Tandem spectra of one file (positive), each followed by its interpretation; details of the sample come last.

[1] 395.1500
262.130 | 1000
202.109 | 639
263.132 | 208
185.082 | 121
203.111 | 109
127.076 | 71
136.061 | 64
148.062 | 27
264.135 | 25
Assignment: Low-mass fragments fit 127.076 C7H11O2+. Eluted at 3.4 min.

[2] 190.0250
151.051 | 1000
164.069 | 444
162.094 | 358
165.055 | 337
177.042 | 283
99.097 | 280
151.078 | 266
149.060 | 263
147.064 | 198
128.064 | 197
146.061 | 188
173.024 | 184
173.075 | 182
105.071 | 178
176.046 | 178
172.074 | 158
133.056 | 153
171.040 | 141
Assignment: No confident match or formula. Eluted at 3.4 min.

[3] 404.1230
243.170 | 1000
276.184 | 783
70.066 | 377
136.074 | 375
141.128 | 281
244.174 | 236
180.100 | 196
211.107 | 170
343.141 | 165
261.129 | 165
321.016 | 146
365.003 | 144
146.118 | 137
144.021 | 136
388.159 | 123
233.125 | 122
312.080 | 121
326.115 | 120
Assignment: Low-mass fragments fit 146.118 C7H16NO2+, 141.128 C9H17O+, 70.066 C4H8N+. Commonly read as 70.066 (proline immonium), though other structures fit. Eluted at 3.4 min.

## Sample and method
Organism: Lecanicillium psalliotae
Acquired on: Xevo TQ MS
Sample: medium: oats; strain: H35
Data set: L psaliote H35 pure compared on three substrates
